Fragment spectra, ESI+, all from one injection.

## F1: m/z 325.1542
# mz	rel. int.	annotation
55.0544	5	C4H7+
67.0542	4
69.0698	6	C5H9+
70.0651	12	C4H8N+
71.0492	3
79.0541	5	C6H7+
81.0698	14	C6H9+
83.0490	4	C5H7O+
84.0806	5	C5H10N+
91.0542	3
93.0699	10	C7H9+
95.0492	2
95.0854	8	C7H11+
105.0698	5	C8H9+
107.0853	3
109.1009	5	C8H13+
111.0800	2
114.0548	5	C5H8NO2+
115.0864	3
116.0705	3
117.0698	4	C9H9+
119.0854	4
121.1012	4
123.0439	13	C7H7O2+
123.1169	6	C9H15+
133.1010	3
135.1165	3
144.0807	100	C10H10N+ (loss of C9H11NO3)
161.1067	6	C10H13N2+ (loss of C9H8O3)
182.1174	5	C10H16NO2+ (loss of C9H5NO)
220.1078	14
279.1443	3
307.1390	5
307.1970	3
307.2639	3
325.1507	17	C19H21N2O3+ (precursor)
Best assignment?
C19H21N2O3+; most likely C19H20N2O3 as [M+H]+. No structure assigned. Likely class: Indoles and derivatives. RT = 5.0 min.
Chance of each structure for C19H20N2O3 [M+H]+: 21% O=C(CCc1ccc(O)c(O)c1)NCCc1c[nH]c2ccccc12 (in silico); 79% none of these

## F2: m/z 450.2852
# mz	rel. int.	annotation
55.0180	5	C3H3O+
55.0544	8	C4H7+
60.0810	19	C3H10N+
67.0542	18	C5H7+
69.0699	8	C5H9+
70.0651	6	C4H8N+
74.0714	7
79.0541	15	C6H7+
81.0699	17	C6H9+
84.0806	9	C5H10N+
85.0283	77	C4H5O2+
91.0543	21	C7H7+
93.0698	19	C7H9+
95.0492	7	C6H7O+
95.0603	7
95.0854	12	C7H11+
105.0335	5	C7H5O+
105.0699	16	C8H9+
107.0855	10	C8H11+
109.0648	6	C7H9O+
109.1012	5	C8H13+
110.0712	11
116.0707	8	C5H10NO2+
117.0696	8	C9H9+
119.0855	9	C9H11+
120.0807	10	C8H10N+
129.0697	6	C10H9+
131.0855	10	C10H11+
133.1010	8	C10H13+
143.0857	6	C11H11+
144.1016	6	C7H14NO2+
145.1010	10	C11H13+
151.0753	9	C9H11O2+
157.1011	5	C12H13+
432.2313	5
450.2863	100	C25H40NO6+ (precursor)
Annotation?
A weak lead: CAR 18:5;O2, C25H39NO6, [M+H]+. RT = 5.4 min

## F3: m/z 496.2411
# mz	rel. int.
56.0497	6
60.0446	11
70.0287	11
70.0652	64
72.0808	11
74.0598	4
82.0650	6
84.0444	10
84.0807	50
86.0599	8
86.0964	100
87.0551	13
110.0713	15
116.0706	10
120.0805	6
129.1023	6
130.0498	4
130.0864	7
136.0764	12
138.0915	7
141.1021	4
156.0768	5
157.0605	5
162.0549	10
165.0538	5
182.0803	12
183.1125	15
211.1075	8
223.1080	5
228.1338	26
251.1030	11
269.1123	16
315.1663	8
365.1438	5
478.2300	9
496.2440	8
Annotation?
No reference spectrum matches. Tentative formulas, best first: C22H34N5O8+ (score 0.16, explains 96%). Low-mass fragments fit 138.0915 C8H12NO+, 130.0864 C6H12NO2+, 129.1023 C6H13N2O+, 120.0805 C8H10N+, 116.0706 C5H10NO2+, 110.0713 C5H8N3+, 87.0551 C3H7N2O+, 86.0964 C5H12N+, 86.0599 C4H8NO+, 84.0807 C5H10N+, 84.0444 C4H6NO+, 82.0650 C5H8N+, 72.0808 C4H10N+, 70.0652 C4H8N+, 70.0287 C3H4NO+, 60.0446 C2H6NO+, 56.0497 C3H6N+. Commonly read as 86.0964 (leucine or isoleucine immonium), 84.0807 (lysine or pipecolate immonium), 70.0652 (proline immonium), though other structures fit. RT = 3.1 min

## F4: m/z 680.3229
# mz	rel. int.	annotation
56.0496	2
69.0699	2
70.0287	6	C3H4NO+
70.0651	100	C4H8N+
72.0807	5	C4H10N+
84.0443	10	C4H6NO+
84.0806	14	C5H10N+
86.0602	2
86.0962	13	C5H12N+
102.0549	3
110.0712	11	C5H8N3+
115.0501	12	C4H7N2O2+
116.0704	5	C5H10NO2+
120.0806	3
127.0499	2
127.0863	11	C6H11N2O+
129.1023	3
138.0913	4
155.0814	7	C7H11N2O2+
155.1176	21	C8H15N2O+
183.1126	39	C9H15N2O2+
187.1074	36	C8H15N2O3+
195.1130	3
211.1068	8	C10H15N2O3+
213.1233	4
244.1286	15	C10H18N3O4+
280.1649	13	C14H22N3O3+
292.1644	3
308.1600	10	C15H22N3O4+
437.2049	5
466.2274	4
476.2104	6
494.2238	13	C22H32N5O8+ (loss of C8H14N2O3)
534.2657	3
662.3115	2
680.3242	5	C30H46N7O11+ (precursor)
Annotation?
C30H46N7O11+; most likely C30H45N7O11 as [M+H]+. No structure assigned. Likely class: Polypeptides. RT = 3.7 min

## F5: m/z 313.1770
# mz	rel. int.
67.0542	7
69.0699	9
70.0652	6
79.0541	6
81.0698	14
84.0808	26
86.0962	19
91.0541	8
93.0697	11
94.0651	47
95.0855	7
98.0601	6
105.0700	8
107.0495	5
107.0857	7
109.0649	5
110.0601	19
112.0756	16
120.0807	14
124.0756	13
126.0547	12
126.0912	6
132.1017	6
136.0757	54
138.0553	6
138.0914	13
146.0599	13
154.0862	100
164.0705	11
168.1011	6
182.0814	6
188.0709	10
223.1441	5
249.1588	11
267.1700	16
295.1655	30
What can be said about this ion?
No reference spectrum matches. Tentative formulas, best first: C15H25N2O5+ (score 0.77, explains 97%). If right, neutral C15H24N2O5, [M+H]+. Assuming C15H25N2O5+: fragments: 295.1655 C15H23N2O4+, 267.1700 C14H23N2O3+, 249.1588 C14H21N2O2+, 223.1441 C12H19N2O2+, 182.0814 C9H12NO3+, 168.1011 C9H14NO2+, 164.0705 C9H10NO2+, 154.0862 C8H12NO2+, 146.0599 C9H8NO+, 138.0914 C8H12NO+, 138.0553 C7H8NO2+, 136.0757 C8H10NO+, 132.1017 C6H14NO2+, 126.0912 C7H12NO+, 126.0547 C6H8NO2+, 124.0756 C7H10NO+, 120.0807 C8H10N+, 112.0756 C6H10NO+, 110.0601 C6H8NO+, 109.0649 C7H9O+, 107.0857 C8H11+, 107.0495 C7H7O+, 105.0700 C8H9+, 98.0601 C5H8NO+, 95.0855 C7H11+, 94.0651 C6H8N+, 93.0697 C7H9+, 91.0541 C7H7+, 86.0962 C5H12N+, 84.0808 C5H10N+, 81.0698 C6H9+, 79.0541 C6H7+, 70.0652 C4H8N+, 69.0699 C5H9+, 67.0542 C5H7+. Neutral losses: H2O to 295.1655. RT = 4.5 min

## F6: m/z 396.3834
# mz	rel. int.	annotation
55.0544	11	C4H7+
57.0702	3
67.0541	7	C5H7+
69.0699	15	C5H9+
71.0855	37	C5H11+
79.0543	4
81.0699	9	C6H9+
83.0853	7	C6H11+
86.0963	2
88.1120	100	C5H14N+
91.0542	4
93.0699	5	C7H9+
95.0856	8	C7H11+
97.1012	5	C7H13+
105.0697	3
107.0858	4	C8H11+
109.1012	4
121.0647	8	C8H9O+
121.1009	6	C9H13+
133.1017	2
135.1165	4
258.2220	3
276.2321	8
364.3200	33
378.3733	15	C25H48NO+ (loss of H2O)
396.3848	43	C25H50NO2+ (precursor)
Best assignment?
C25H50NO2+; most likely C25H49NO2 as [M+H]+. No structure assigned. Likely class: Fatty Acyls. RT = 8.3 min.
Chance of each structure for C25H49NO2 [M+H]+: 12% CCCCCNC(=O)CCCCCCCCC=CCCCCCCCCCO (in silico); 88% none of these

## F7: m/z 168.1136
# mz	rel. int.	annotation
67.9914	1
84.0806	2	C5H10N+ (loss of C3H4N2O)
95.0604	2	C5H7N2+ (loss of C3H7NO)
96.0443	3	C5H6NO+ (loss of C3H8N2)
98.0713	2	C4H8N3+ (loss of C4H6O)
98.0964	20	C6H12N+ (loss of C2H2N2O)
108.0441	2	C6H6NO+ (loss of C2H8N2)
108.0808	2	C7H10N+ (loss of CH4N2O)
112.0508	2	C4H6N3O+ (loss of C4H8)
112.0755	2	C6H10NO+ (loss of C2H4N2)
113.0579	2
122.0596	3	C7H8NO+ (loss of CH6N2)
122.0710	2	C6H8N3+ (loss of C2H6O)
126.0558	3
126.0656	1	C5H8N3O+ (loss of C3H6)
126.0911	3	C7H12NO+ (loss of CH2N2)
138.0661	8	C6H8N3O+ (loss of C2H6)
140.0706	2
140.1178	2	C7H14N3+ (loss of CO)
150.0548	7
150.0909	3
153.0896	22	C7H11N3O+•
168.1130	100	C8H14N3O+ (precursor)
Identity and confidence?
Tentative composition C8H14N3O+. RT = 3.3 min

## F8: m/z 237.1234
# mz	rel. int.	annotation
55.0544	3
57.0702	4
58.0654	3
67.0543	4	C5H7+ (loss of C7H10N2O3)
70.0652	3
72.0807	77	C4H10N+ (loss of C8H7NO3)
81.0696	5	C6H9+ (loss of C6H8N2O3)
82.0649	5	C5H8N+ (loss of C7H9NO3)
84.0807	17	C5H10N+ (loss of C7H7NO3)
86.0964	49	C5H12N+ (loss of C7H5NO3)
87.0997	24
91.0538	4
94.0650	7	C6H8N+ (loss of C6H9NO3)
95.0853	3
96.0807	3
106.0650	3
107.0491	100	C7H7O+ (loss of C5H10N2O2)
114.8860	2
120.0807	38	C8H10N+ (loss of C4H7NO3)
121.0645	5	C8H9O+ (loss of C4H8N2O2)
132.0805	3
133.0885	5
134.0968	3
146.0589	4
146.0968	3
148.1120	42	C10H14N+ (loss of C2H3NO3)
149.0598	14	C9H9O2+ (loss of C3H8N2O)
158.0961	8	C11H12N+ (loss of CH5NO3)
163.1234	4	C10H15N2+ (loss of C2H2O3)
175.1230	39	C11H15N2+ (loss of CH2O3)
176.1064	4
178.0856	3
219.1118	6	C12H15N2O2+ (loss of H2O)
220.1330	74
220.1550	3
237.1210	16	C12H17N2O3+ (precursor)
Annotation?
C12H17N2O3+; most likely C12H16N2O3 as [M+H]+. No structure assigned. RT = 2.0 min

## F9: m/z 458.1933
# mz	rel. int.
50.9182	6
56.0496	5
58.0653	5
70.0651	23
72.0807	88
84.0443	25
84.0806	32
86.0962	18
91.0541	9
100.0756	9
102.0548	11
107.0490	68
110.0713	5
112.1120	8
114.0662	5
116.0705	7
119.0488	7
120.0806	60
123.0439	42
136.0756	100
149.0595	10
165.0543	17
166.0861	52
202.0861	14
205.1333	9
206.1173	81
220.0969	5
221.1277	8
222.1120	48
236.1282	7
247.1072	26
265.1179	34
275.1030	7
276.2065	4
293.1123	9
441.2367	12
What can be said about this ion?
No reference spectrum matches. Formula: undetermined. Low-mass fragments fit 136.0756 C8H10NO+, 123.0439 C7H7O2+, 120.0806 C8H10N+, 116.0705 C5H10NO2+, 112.1120 C7H14N+, 107.0490 C7H7O+, 102.0548 C4H8NO2+, 100.0756 C5H10NO+, 91.0541 C7H7+, 86.0962 C5H12N+, 84.0806 C5H10N+, 84.0443 C4H6NO+, 72.0807 C4H10N+, 70.0651 C4H8N+. Commonly read as 136.0756 (tyrosine immonium), 120.0806 (phenylalanine immonium), 84.0806 (lysine or pipecolate immonium), though other structures fit. RT = 3.7 min

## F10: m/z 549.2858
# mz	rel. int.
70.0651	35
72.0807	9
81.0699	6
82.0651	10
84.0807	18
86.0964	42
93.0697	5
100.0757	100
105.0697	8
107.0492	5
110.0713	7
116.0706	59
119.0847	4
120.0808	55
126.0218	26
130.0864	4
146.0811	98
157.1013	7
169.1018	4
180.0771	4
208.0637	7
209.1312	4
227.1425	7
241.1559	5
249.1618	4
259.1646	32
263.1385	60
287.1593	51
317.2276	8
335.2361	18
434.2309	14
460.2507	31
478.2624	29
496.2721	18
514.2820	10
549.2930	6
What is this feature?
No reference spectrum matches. Formula: undetermined. Low-mass fragments fit 157.1013 C12H13+, 146.0811 C6H12NO3+, 120.0808 C8H10N+, 116.0706 C5H10NO2+, 110.0713 C5H8N3+, 105.0697 C8H9+, 100.0757 C5H10NO+, 86.0964 C5H12N+, 84.0807 C5H10N+, 82.0651 C5H8N+, 81.0699 C6H9+, 72.0807 C4H10N+, 70.0651 C4H8N+. Commonly read as 120.0808 (phenylalanine immonium), 86.0964 (leucine or isoleucine immonium), 84.0807 (lysine or pipecolate immonium), though other structures fit. RT = 4.5 min

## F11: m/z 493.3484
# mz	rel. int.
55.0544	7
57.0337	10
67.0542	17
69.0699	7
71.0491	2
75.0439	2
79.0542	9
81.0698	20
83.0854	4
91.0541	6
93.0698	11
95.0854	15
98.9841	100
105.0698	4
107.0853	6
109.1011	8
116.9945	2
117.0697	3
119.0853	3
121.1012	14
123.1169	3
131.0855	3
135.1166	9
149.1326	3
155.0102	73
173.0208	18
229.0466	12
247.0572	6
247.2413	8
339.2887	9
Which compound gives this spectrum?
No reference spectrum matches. Tentative formulas, best first: C27H50NaO6+ (score 0.09, explains 100%). Low-mass fragments fit 135.1166 C10H15+, 121.1012 C9H13+, 109.1011 C8H13+, 107.0853 C8H11+, 95.0854 C7H11+, 93.0698 C7H9+, 91.0541 C7H7+, 81.0698 C6H9+, 79.0542 C6H7+, 69.0699 C5H9+, 67.0542 C5H7+, 57.0337 C3H5O+, 55.0544 C4H7+. RT = 7.2 min

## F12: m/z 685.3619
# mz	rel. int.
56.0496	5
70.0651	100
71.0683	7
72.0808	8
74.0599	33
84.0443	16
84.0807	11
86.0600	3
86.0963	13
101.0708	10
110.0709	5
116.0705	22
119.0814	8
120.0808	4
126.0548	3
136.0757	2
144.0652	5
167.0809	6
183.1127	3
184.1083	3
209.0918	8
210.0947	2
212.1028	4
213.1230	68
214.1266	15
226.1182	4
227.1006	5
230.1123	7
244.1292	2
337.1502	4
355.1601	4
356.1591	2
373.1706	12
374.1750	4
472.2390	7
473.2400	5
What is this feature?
C30H50N7O11+; most likely C30H49N7O11 as [M+H]+. No structure assigned. The selected precursor is its M+1 isotope peak. RT = 3.7 min

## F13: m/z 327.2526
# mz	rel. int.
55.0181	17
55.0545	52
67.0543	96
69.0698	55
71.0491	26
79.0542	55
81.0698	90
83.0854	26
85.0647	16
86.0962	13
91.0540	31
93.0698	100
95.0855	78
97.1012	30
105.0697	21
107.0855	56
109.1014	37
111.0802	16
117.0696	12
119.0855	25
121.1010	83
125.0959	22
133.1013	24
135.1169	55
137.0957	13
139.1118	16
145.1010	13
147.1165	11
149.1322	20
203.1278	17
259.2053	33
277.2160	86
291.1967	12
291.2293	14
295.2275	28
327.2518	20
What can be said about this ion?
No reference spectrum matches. Formula: undetermined. Low-mass fragments fit 149.1322 C11H17+, 139.1118 C9H15O+, 137.0957 C9H13O+, 135.1169 C10H15+, 125.0959 C8H13O+, 121.1010 C9H13+, 119.0855 C9H11+, 117.0696 C9H9+, 111.0802 C7H11O+, 109.1014 C8H13+, 107.0855 C8H11+, 105.0697 C8H9+, 97.1012 C7H13+, 95.0855 C7H11+, 93.0698 C7H9+, 91.0540 C7H7+, 86.0962 C5H12N+, 85.0647 C5H9O+, 83.0854 C6H11+, 81.0698 C6H9+, 79.0542 C6H7+, 71.0491 C4H7O+, 69.0698 C5H9+, 67.0543 C5H7+, 55.0545 C4H7+, 55.0181 C3H3O+. Commonly read as 91.0540 (benzyl or tropylium), though other structures fit. RT = 5.9 min

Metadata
Sample origin: Mus musculus
Acquired on: Q Exactive
Study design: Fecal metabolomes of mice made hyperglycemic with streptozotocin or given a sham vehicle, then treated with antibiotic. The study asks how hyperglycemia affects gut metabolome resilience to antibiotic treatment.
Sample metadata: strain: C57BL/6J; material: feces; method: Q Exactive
Data set: Hyperglycemic Gut Antibiotic Resilience
MassIVE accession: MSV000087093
